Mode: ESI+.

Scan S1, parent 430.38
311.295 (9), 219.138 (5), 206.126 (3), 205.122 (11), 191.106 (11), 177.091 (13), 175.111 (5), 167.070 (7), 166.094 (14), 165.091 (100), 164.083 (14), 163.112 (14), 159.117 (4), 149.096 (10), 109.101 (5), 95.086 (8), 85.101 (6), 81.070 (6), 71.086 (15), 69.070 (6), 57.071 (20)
Low-mass fragments fit 163.112 C11H15O+, 149.096 C10H13O+, 109.101 C8H13+, 95.086 C7H11+, 85.101 C6H13+, 81.070 C6H9+, 71.086 C5H11+, 69.070 C5H9+. Retention time: 10.4 min.

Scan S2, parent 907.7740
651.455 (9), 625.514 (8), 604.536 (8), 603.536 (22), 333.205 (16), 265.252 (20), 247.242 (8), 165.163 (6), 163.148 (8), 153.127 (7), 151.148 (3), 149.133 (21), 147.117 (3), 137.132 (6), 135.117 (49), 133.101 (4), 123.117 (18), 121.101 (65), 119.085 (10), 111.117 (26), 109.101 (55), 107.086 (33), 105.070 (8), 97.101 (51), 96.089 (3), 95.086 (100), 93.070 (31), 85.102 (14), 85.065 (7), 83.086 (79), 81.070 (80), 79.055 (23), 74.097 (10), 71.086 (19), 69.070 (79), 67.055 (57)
Low-mass fragments fit 163.148 C12H19+, 153.127 C10H17O+, 149.133 C11H17+, 137.132 C10H17+, 135.117 C10H15+, 123.117 C9H15+, 119.085 C9H11+, 111.117 C8H15+, 109.101 C8H13+, 107.086 C8H11+, 105.070 C8H9+, 97.101 C7H13+, 95.086 C7H11+, 93.070 C7H9+, 85.102 C6H13+, 85.065 C5H9O+, 83.086 C6H11+, 81.070 C6H9+, 79.055 C6H7+, 74.097 C4H12N+, 71.086 C5H11+, 69.070 C5H9+, 67.055 C5H7+. Retention time: 10.3 min.

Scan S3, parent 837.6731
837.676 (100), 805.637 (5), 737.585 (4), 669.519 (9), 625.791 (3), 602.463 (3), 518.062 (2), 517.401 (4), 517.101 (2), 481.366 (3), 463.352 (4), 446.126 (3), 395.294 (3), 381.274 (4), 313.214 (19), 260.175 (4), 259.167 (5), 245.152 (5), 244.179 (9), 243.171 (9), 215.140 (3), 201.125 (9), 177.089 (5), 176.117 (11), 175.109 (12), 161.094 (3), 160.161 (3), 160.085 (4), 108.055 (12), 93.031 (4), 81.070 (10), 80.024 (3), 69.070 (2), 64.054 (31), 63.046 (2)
Low-mass fragments fit 81.070 C6H9+, 69.070 C5H9+. Retention time: 10.4 min.

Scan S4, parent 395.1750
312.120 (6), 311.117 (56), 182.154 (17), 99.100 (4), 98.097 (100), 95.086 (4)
Low-mass fragments fit 98.097 C6H12N+. Retention time: 10.3 min.

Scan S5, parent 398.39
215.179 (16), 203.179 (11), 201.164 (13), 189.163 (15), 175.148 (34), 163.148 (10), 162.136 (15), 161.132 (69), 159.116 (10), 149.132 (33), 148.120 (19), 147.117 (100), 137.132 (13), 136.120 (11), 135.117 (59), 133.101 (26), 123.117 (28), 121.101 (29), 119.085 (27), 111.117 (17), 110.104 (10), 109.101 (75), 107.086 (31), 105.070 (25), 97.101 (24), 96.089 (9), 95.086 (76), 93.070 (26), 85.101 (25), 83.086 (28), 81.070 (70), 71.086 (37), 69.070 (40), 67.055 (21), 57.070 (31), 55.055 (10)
Low-mass fragments fit 163.148 C12H19+, 149.132 C11H17+, 147.117 C11H15+, 137.132 C10H17+, 135.117 C10H15+, 133.101 C10H13+, 123.117 C9H15+, 119.085 C9H11+, 111.117 C8H15+, 109.101 C8H13+, 107.086 C8H11+, 105.070 C8H9+, 97.101 C7H13+, 95.086 C7H11+, 93.070 C7H9+, 85.101 C6H13+, 83.086 C6H11+, 81.070 C6H9+, 71.086 C5H11+, 69.070 C5H9+, 67.055 C5H7+, 57.070 C4H9+. Retention time: 10.3 min.

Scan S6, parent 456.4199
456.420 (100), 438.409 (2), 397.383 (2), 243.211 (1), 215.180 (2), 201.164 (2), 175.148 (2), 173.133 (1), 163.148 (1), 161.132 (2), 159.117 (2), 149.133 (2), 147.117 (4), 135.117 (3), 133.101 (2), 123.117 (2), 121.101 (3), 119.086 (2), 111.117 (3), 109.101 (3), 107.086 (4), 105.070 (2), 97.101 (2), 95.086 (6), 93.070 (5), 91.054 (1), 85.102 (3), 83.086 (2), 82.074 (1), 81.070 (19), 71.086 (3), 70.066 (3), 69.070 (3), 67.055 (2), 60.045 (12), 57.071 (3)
Low-mass fragments fit 161.132 C12H17+, 159.117 C12H15+, 149.133 C11H17+, 147.117 C11H15+, 135.117 C10H15+, 133.101 C10H13+, 123.117 C9H15+, 119.086 C9H11+, 111.117 C8H15+, 109.101 C8H13+, 107.086 C8H11+, 105.070 C8H9+, 97.101 C7H13+, 95.086 C7H11+, 93.070 C7H9+, 85.102 C6H13+, 83.086 C6H11+, 81.070 C6H9+, 71.086 C5H11+, 70.066 C4H8N+, 69.070 C5H9+, 67.055 C5H7+. Retention time: 10.3 min.

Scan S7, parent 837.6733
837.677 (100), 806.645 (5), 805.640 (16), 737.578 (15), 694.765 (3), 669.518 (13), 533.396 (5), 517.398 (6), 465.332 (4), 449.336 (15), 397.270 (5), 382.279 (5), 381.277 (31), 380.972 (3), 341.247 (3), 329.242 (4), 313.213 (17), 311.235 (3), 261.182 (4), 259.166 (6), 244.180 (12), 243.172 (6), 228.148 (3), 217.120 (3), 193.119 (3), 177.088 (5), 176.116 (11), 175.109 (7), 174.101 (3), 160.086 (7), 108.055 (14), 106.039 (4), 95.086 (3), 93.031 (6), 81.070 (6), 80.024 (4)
Low-mass fragments fit 95.086 C7H11+, 81.070 C6H9+. Retention time: 10.3 min.

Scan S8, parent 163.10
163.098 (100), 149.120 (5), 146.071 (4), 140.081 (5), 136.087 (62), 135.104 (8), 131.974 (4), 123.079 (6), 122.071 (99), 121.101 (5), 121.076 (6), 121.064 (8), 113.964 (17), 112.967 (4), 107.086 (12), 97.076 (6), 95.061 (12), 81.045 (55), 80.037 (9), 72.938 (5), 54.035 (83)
Low-mass fragments fit 107.086 C8H11+, 95.061 C5H7N2+, 81.045 C4H5N2+. Retention time: 10.4 min.

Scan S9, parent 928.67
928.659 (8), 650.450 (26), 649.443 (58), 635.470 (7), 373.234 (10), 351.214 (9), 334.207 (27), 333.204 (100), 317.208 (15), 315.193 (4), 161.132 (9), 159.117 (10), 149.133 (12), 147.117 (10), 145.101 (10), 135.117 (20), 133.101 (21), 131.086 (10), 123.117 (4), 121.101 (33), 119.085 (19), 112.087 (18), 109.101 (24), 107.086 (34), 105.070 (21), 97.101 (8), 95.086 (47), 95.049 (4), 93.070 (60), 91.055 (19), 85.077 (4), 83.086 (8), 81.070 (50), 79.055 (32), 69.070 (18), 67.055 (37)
Ion formula probably C57H92NaO8+. Retention time: 10.3 min.

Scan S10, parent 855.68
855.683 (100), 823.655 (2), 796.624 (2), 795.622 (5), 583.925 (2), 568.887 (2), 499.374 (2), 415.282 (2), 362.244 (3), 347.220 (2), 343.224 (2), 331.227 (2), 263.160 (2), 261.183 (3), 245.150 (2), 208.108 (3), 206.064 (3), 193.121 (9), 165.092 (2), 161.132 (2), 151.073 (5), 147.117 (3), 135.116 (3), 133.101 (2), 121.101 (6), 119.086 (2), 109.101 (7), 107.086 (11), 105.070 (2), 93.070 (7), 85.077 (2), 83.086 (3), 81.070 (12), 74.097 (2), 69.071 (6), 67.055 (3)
Low-mass fragments fit 165.092 C10H13O2+, 161.132 C12H17+, 147.117 C11H15+, 133.101 C10H13+, 119.086 C9H11+, 109.101 C8H13+, 107.086 C8H11+, 105.070 C8H9+, 93.070 C7H9+, 83.086 C6H11+, 81.070 C6H9+. Retention time: 10.4 min.

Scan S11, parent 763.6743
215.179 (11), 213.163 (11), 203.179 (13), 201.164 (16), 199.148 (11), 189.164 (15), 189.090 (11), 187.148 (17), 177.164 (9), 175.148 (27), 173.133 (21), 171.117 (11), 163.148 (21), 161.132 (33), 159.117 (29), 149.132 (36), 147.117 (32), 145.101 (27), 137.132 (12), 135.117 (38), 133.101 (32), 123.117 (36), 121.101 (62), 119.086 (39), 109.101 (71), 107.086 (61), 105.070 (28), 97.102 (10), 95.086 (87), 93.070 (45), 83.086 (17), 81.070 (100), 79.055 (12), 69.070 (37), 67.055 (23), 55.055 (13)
Low-mass fragments fit 173.133 C13H17+, 171.117 C13H15+, 163.148 C12H19+, 161.132 C12H17+, 159.117 C12H15+, 149.132 C11H17+, 147.117 C11H15+, 145.101 C11H13+, 137.132 C10H17+, 135.117 C10H15+, 133.101 C10H13+, 123.117 C9H15+, 119.086 C9H11+, 109.101 C8H13+, 107.086 C8H11+, 105.070 C8H9+, 97.102 C7H13+, 95.086 C7H11+, 93.070 C7H9+, 83.086 C6H11+, 81.070 C6H9+, 79.055 C6H7+, 69.070 C5H9+, 67.055 C5H7+, 55.055 C4H7+. Retention time: 10.3 min.

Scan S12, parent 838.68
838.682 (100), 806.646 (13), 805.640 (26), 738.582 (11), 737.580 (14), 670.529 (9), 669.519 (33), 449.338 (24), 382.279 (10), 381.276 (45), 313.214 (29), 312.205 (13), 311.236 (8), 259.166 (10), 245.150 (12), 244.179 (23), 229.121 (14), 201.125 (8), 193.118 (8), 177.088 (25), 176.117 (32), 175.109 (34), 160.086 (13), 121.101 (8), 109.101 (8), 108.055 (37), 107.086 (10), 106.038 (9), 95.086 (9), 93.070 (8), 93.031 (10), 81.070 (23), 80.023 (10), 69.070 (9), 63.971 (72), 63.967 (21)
Low-mass fragments fit 109.101 C8H13+, 107.086 C8H11+, 95.086 C7H11+, 93.070 C7H9+, 81.070 C6H9+, 69.070 C5H9+. Retention time: 10.3 min.

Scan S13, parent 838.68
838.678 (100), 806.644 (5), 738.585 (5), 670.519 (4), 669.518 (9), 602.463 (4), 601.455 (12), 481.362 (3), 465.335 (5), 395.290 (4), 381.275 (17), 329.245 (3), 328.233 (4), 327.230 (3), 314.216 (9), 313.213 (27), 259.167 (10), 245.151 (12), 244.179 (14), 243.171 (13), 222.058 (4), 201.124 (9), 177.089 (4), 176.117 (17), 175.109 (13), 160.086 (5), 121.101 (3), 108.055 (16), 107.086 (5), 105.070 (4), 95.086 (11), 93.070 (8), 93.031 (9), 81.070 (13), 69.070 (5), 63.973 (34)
Low-mass fragments fit 107.086 C8H11+, 105.070 C8H9+, 95.086 C7H11+, 93.070 C7H9+, 81.070 C6H9+, 69.070 C5H9+. Retention time: 10.4 min.

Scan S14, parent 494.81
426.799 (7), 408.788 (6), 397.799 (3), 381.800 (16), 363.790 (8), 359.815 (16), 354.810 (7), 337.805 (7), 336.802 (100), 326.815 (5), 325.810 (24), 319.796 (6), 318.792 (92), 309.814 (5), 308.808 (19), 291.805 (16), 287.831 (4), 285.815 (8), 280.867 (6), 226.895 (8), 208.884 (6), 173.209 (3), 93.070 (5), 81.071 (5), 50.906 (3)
Reads as inorganic or metal-containing ion. Confidence 0.80. Retention time: 10.4 min.

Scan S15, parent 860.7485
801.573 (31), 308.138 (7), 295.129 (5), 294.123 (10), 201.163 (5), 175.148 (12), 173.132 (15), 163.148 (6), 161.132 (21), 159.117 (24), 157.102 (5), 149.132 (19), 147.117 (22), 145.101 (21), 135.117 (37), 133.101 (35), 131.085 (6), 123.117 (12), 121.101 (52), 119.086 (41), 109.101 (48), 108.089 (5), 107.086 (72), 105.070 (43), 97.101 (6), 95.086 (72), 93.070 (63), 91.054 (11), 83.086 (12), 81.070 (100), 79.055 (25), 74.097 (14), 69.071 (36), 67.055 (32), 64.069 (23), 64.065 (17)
Low-mass fragments fit 173.132 C13H17+, 163.148 C12H19+, 161.132 C12H17+, 159.117 C12H15+, 149.132 C11H17+, 147.117 C11H15+, 145.101 C11H13+, 135.117 C10H15+, 133.101 C10H13+, 131.085 C10H11+, 123.117 C9H15+, 119.086 C9H11+, 109.101 C8H13+, 107.086 C8H11+, 105.070 C8H9+, 97.101 C7H13+, 95.086 C7H11+, 93.070 C7H9+, 91.054 C7H7+, 83.086 C6H11+, 81.070 C6H9+, 79.055 C6H7+, 74.097 C4H12N+, 67.055 C5H7+. Retention time: 10.3 min.

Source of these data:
Organism: Euphorbiaceae
Acquired on: Q-Exactive Plus
Preparation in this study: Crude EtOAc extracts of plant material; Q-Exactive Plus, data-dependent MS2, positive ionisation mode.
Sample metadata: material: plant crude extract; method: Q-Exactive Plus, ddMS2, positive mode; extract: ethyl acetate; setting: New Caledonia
Project: New Caledonian Euphorbiaceae part1
Keywords: euphorbiaceae, new-caledonia
Repository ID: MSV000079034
